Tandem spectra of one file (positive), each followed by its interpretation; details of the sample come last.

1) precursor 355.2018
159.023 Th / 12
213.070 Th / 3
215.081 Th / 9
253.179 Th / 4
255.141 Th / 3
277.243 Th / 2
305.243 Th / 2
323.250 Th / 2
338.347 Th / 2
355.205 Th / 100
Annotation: Ranked ion formulas (unconfirmed): C21H27N2O3+, score 0.39. Retention 115 s.

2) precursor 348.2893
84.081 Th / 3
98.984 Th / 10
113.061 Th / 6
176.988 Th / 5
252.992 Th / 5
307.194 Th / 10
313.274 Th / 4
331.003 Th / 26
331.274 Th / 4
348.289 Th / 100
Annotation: Best ion formula, uncertain: C22H38NO2+. Retention 117 s.

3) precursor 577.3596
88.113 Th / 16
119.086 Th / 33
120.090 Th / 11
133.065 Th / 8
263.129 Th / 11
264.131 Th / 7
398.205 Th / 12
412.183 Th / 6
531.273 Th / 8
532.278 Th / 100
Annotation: By mass alone: 119.086 C9H11+, 88.113 C5H14N+. Retention 126 s.

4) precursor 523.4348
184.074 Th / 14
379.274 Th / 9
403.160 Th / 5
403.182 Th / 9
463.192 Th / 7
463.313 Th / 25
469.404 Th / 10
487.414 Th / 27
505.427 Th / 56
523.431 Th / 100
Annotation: Best ion formula, uncertain: C32H59O5+. Retention 131 s.
Assigned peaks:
184.074 C9H12O4+•
469.404 C32H53O2+ (loss of 3 H2O)
487.414 C32H55O3+ (loss of 2 H2O)
505.427 C32H57O4+ (loss of H2O)
523.431 precursor

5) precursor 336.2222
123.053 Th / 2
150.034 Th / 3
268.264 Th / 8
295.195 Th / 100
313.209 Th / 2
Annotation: Ranked ion formulas (unconfirmed): C16H34NO4S+, score 0.14. Retention 133 s.

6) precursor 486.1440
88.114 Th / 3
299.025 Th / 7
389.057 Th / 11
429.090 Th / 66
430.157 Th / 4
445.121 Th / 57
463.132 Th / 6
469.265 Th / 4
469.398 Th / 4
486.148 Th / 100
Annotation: Reads as siloxane background ion. Retention 138 s.

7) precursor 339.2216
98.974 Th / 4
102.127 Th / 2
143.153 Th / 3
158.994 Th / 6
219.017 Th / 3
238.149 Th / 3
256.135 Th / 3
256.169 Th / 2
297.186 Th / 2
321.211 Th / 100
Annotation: Reads as metal adduct ion. Retention 143 s.

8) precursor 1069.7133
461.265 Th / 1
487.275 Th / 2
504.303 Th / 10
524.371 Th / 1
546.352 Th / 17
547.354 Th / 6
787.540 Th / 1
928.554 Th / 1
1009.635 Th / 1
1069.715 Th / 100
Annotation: Composition C52H108N2NaO14P2+; not identified further. Another ion of the same compound would help confirm this. Retention 145 s.

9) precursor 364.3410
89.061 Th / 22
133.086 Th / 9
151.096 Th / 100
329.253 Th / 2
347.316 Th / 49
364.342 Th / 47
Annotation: Likely 2-[2-(2-tetradecoxyethoxy)ethoxy]ethanol, CCCCCCCCCCCCCCOCCOCCOCCO or a close isomer (C20H42O4, [M+NH4]+). Class: Organooxygen compounds. Retention 163 s.
Assigned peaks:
151.096 C6H15O4+
347.316 C20H43O4+ (loss of NH3)
364.342 precursor
Possible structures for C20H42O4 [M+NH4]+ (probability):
2-[2-(2-tetradecoxyethoxy)ethoxy]ethanol, CCCCCCCCCCCCCCOCCOCCOCCO, p=0.72
not listed, p=0.28

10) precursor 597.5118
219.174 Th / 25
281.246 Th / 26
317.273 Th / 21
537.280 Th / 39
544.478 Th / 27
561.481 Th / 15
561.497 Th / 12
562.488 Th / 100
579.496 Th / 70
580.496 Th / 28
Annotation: Best ion formula, uncertain: C36H69O6+. This scan alone may not settle the call. Retention 182 s.

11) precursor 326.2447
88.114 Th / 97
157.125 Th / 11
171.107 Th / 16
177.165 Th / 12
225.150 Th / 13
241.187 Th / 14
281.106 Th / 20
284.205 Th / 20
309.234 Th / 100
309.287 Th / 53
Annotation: No annotation. Retention 184 s.

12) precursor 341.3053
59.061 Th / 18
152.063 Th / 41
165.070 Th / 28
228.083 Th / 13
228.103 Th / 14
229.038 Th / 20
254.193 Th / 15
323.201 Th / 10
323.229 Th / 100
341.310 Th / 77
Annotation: By mass alone: 59.061 C2H7N2+. Retention 184 s.

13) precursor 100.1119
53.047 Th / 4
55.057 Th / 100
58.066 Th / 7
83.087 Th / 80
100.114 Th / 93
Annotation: Composition C6H14N+; not identified further. This scan alone may not settle the call. Retention 186 s.

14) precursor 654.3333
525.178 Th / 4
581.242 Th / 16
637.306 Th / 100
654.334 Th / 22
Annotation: Tentatively CC(C)(C)c1ccc(OP2(=O)OCC3(CO2)COP(=O)(Oc2ccc(C(C)(C)C)cc2C(C)(C)C)OC3)c(C(C)(C)C)c1 (C33H50O8P2, [M+NH4]+). Retention 206 s.
Assigned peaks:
581.242 C29H43O8P2+ (loss of C4H11N)
637.306 C33H51O8P2+ (loss of NH3)
654.334 precursor
Possible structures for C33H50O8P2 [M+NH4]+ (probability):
CC(C)(C)c1ccc(OP2(=O)OCC3(CO2)COP(=O)(Oc2ccc(C(C)(C)C)cc2C(C)(C)C)OC3)c(C(C)(C)C)c1, p=0.63
not listed, p=0.37

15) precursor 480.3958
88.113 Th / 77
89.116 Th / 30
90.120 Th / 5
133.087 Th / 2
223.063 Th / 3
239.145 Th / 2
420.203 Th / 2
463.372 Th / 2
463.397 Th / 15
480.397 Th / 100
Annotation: Best ion formula, uncertain: C29H52NO4+. The selected precursor is its M+2 isotope peak. Retention 213 s.

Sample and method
Species: Homo sapiens
Method: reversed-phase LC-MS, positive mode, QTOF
Material: plasma
Treatment: rest
Clinical group: scleroderma, low risk of PAH
Dataset: Metabolomics Workbench ST000763 - GNPS - Untargeted metabolomics and lipidomics of scleroderma PAH discovery cohort
